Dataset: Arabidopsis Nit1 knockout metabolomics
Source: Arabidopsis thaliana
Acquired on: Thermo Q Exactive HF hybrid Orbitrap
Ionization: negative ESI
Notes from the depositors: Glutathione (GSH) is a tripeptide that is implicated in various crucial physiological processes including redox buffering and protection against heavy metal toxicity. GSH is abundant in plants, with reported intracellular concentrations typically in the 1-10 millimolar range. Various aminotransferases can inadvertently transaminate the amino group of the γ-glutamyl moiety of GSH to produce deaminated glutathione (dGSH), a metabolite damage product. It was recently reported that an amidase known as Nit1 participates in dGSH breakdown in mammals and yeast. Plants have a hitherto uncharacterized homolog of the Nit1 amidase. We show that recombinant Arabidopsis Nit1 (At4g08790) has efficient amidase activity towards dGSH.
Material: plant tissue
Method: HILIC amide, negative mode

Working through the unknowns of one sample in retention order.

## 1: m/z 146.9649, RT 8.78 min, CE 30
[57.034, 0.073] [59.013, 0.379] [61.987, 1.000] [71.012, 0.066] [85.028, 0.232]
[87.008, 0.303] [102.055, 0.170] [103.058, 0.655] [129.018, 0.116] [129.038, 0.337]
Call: No confident formula. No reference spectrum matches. The spectrum may be mixed.

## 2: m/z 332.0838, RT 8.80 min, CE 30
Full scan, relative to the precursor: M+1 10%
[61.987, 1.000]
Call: Composition C9H18NO12-; not identified further. This scan alone may not settle the call. (p = 0.95)

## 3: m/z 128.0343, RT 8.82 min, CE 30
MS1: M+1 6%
[77.101, 0.010] [82.028, 0.022][C4H4NO-] [84.044, 0.013][C4H6NO-] [116.158, 0.008] [128.034, 1.000][precursor]
Call: Tentative composition C5H6NO3-. This scan alone may not settle the call. (p = 0.89)

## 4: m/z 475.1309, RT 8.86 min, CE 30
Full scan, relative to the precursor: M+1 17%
[71.013, 0.032] [115.002, 0.196][C4H3O4-] [133.013, 1.000][C4H5O5-] [133.049, 0.011]
Call: Tentative composition C16H27O16-. (p = 0.51)

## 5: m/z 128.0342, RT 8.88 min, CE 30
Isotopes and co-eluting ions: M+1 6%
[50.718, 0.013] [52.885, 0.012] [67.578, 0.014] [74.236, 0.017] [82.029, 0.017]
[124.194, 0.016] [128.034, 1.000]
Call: Composition C5H6NO3-; not identified further. This scan alone may not settle the call.

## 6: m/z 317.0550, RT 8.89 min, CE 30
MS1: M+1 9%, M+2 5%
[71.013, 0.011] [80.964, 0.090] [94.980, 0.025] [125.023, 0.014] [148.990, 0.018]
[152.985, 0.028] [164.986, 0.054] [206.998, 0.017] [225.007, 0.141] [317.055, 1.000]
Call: Low-mass fragments fit 71.013 C3H3O2-. Candidate ion formulas, none certain: C10H13N4O6S- (score 0.27, explains 100%). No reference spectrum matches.

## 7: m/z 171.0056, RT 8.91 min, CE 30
[78.958, 1.000][O3P-] [96.968, 0.062][H2O4P-] [171.006, 0.231][precursor]
Call: [M-H]- of C3H9O6P; best candidate, uncertain: Glycerol 3-phosphate, O=P(O)(O)OCC(O)CO. (p = 0.53).
Possible structures for C3H9O6P [M-H]- (probability): 0.53 Glycerol 3-phosphate, O=P(O)(O)OCC(O)CO | 0.23 Glycerol 2-phosphate, O=P(O)(O)OC(CO)CO | 0.24 not listed

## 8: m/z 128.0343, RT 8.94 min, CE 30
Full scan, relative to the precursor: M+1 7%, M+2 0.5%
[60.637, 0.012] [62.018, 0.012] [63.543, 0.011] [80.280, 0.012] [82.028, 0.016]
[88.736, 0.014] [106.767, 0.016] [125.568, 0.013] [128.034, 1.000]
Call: Composition C5H6NO3-; not identified further. This scan alone may not settle the call.

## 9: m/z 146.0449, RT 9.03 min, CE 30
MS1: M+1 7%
[58.497, 0.048] [102.055, 1.000][C4H8NO2-] [102.758, 0.045] [104.714, 0.048] [106.539, 0.050]
[128.034, 0.463][C5H6NO3-] [146.045, 0.352][precursor]
Call: Best structure, with high confidence: glutamic acid, NC(CCC(=O)O)C(=O)O (C5H9NO4, [M-H]-). Likely class: Carboxylic acids and derivatives. (p = 0.96).
Possible structures for C5H9NO4 [M-H]- (probability): 0.96 glutamic acid, NC(CCC(=O)O)C(=O)O | 0.04 not listed

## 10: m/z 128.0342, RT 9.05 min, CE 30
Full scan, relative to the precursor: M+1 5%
[72.303, 0.014] [82.029, 0.022][C4H4NO-] [128.034, 1.000][precursor]
Call: Tentative composition C5H6NO3-. This scan alone may not settle the call. (p = 0.85)

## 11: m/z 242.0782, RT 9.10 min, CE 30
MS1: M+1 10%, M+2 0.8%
[96.008, 1.000][C4H2NO2-] [113.035, 0.790][C4H5N2O2- (*NC(CC#N)C(=O)O)] [127.050, 0.446][C5H7N2O2-] [127.086, 0.094][C6H11N2O-] [128.034, 0.581][C5H6NO3- (*C(=O)CCC(N)C(=O)O)]
[145.061, 0.201][C5H9N2O3-] [171.077, 0.264][C7H11N2O3-] [206.057, 0.219][C9H8N3O3-] [224.068, 0.365] [242.078, 0.192][precursor]
Call: [M-H]- of C9H13N3O5, probably gamma-Glutamyl-beta-cyanoalanine, N#CCC(NC(=O)CCC(N)C(=O)O)C(=O)O. Likely class: Carboxylic acids and derivatives. (p = 0.81).
Possible structures for C9H13N3O5 [M-H]- (probability): 0.81 gamma-Glutamyl-beta-cyanoalanine, N#CCC(NC(=O)CCC(N)C(=O)O)C(=O)O | 0.19 not listed

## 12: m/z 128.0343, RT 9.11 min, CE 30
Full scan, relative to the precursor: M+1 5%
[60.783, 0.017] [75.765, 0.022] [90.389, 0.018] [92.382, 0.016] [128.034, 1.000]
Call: Tentative composition C5H6NO3-. This scan alone may not settle the call.

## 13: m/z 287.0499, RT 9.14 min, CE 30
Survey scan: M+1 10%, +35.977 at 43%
[88.039, 0.083][C3H6NO2-] [114.018, 0.011] [115.003, 0.033] [132.005, 0.012] [132.029, 1.000][C4H6NO4-]
[154.011, 0.014] [287.050, 0.046][precursor]
Call: Ion C8H12N2NaO8-, likely [M-H+HCOONa]- of C7H12N2O6; structure open. This ion alone may not settle the call. (p = 0.78)

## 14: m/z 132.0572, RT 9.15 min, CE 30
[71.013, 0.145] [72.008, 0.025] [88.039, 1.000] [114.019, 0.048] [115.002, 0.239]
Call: Tentative composition C7H6N3-. Much of the strong signal is not assigned to this ion. The spectrum may be mixed.

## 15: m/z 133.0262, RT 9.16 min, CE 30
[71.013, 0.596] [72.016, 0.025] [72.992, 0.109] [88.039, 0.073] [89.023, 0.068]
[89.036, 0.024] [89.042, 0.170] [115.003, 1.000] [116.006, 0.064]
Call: Low-mass fragments fit 89.023 C3H5O3-, 72.992 C2HO3-, 71.013 C3H3O2-. No confident formula. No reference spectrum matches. The spectrum may be mixed.

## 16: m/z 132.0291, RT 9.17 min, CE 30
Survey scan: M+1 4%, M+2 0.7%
[71.013, 0.135][C3H3O2-] [72.008, 0.013] [78.962, 0.011] [88.039, 1.000][C3H6NO2-] [114.019, 0.060][C4H4NO3-]
[115.003, 0.225][C4H3O4-] [132.029, 0.388][precursor]
Call: [M-H]- of C4H7NO4; best candidate, uncertain: Aspartic acid, NC(CC(=O)O)C(=O)O. Likely class: Carboxylic acids and derivatives. (p = 0.55).
Possible structures for C4H7NO4 [M-H]- (probability): 0.55 Aspartic acid, NC(CC(=O)O)C(=O)O | 0.45 not listed

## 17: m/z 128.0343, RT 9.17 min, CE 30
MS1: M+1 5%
[82.028, 0.017][C4H4NO-] [100.103, 0.012] [128.034, 1.000][precursor]
Call: Composition C5H6NO3-; not identified further. (p = 0.99)

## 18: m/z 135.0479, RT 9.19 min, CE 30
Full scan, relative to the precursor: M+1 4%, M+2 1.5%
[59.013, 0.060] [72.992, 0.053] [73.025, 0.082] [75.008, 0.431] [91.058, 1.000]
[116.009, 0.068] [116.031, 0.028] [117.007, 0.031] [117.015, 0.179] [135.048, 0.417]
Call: Mass differences fit CO2 to 91.058. Low-mass fragments fit 59.013 C2H3O2-. No confident formula. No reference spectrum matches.

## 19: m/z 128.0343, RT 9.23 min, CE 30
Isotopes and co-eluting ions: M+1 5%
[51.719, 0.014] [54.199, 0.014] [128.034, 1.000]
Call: Composition C5H6NO3-; not identified further. This scan alone may not settle the call.

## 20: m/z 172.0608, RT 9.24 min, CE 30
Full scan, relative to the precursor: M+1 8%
[126.055, 0.010] [128.071, 0.920][C6H10NO2-] [172.061, 1.000][precursor]
Call: Ion C7H10NO4-, likely [M-H]- of C7H11NO4; structure open. This scan alone may not settle the call. (p = 0.71)

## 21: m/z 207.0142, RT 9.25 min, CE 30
[55.018, 0.191][C3H3O-] [59.013, 0.930][C2H3O2-] [75.008, 0.360][C2H3O3-] [85.028, 0.124][C4H5O2-] [87.008, 0.069][C3H3O3-]
[99.008, 0.061][C4H3O3-] [117.018, 0.112][C4H5O4-] [129.018, 0.486][C5H5O4-] [135.029, 1.000][C4H7O5-] [147.029, 0.257]
Call: Ion C6H7O8-, likely [M-H]- of C6H8O8; structure open. (p = 0.84) The spectrum may be mixed.
Possible structures for C6H8O8 [M-H]- (probability): 0.29 3,4-dihydroxy-2-oxalooxybutanoic acid, O=C(O)C(=O)OC(C(=O)O)C(O)CO | 0.71 not listed

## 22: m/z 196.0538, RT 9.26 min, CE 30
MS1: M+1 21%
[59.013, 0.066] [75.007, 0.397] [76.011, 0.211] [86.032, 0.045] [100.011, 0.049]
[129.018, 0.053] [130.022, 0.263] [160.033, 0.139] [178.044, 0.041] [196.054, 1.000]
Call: Composition C6H11O7-; not identified further. What was isolated is the M+1 isotope of that ion.

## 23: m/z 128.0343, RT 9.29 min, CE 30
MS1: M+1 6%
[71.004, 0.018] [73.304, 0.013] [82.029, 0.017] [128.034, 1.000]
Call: Tentative composition C5H6NO3-. This scan alone may not settle the call.

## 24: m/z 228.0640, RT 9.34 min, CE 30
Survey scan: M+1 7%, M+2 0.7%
[78.958, 0.729][O3P- metaphosphate] [96.968, 0.028] [99.925, 0.029] [115.919, 0.011] [122.984, 0.057][C2H4O4P-]
[168.042, 1.000][C4H11NO4P- (*[N+](C)(C)CCOP(=O)([O-])O)] [228.067, 0.014]
Call: [M+HCOO]- of C5H14NO4P, probably Phosphocholine, C[N+](C)(C)CCOP(=O)([O-])O. (p = 0.88).
Possible structures (probability): 0.88 Phosphocholine, C[N+](C)(C)CCOP(=O)([O-])O as [M+HCOO]- | 0.03 Demanyl phosphate, CN(C)CCOP(=O)(O)O as [M+CH3COO]- | 0.09 not listed

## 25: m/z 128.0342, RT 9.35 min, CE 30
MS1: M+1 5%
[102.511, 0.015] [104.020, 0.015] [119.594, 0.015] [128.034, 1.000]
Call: Composition C5H6NO3-; not identified further. This scan alone may not settle the call.

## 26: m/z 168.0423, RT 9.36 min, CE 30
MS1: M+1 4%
[72.008, 0.011] [78.958, 1.000][O3P-] [151.050, 0.035] [168.042, 0.076][precursor]
Call: Ion C4H11NO4P-, likely [M-H]- of C4H12NO4P; structure open. (p = 0.89).
Possible structures for C4H12NO4P [M-H]- (probability): 0.14 Demanyl phosphate, CN(C)CCOP(=O)(O)O | 0.86 not listed

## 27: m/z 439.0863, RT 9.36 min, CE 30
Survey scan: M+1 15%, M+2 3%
[78.958, 0.227][O3P-] [96.968, 1.000][H2O4P-]
Call: Tentative composition C12H24O15P-. (p = 0.67)

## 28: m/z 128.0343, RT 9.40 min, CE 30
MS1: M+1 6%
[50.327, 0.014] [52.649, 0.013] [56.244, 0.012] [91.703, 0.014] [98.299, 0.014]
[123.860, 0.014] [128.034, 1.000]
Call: Tentative composition C5H6NO3-. This scan alone may not settle the call.

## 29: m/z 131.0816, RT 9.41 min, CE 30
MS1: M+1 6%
[83.060, 0.018][C4H7N2-] [88.039, 0.075][C3H6NO2-] [115.003, 0.012] [131.082, 1.000][precursor]
Call: Ion C5H11N2O2-, likely [M-H]- of C5H12N2O2; structure open. This scan alone may not settle the call. (p = 0.78)

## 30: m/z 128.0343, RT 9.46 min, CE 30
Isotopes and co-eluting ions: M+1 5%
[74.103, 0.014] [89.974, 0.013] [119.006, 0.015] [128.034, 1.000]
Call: Tentative composition C5H6NO3-. This scan alone may not settle the call.
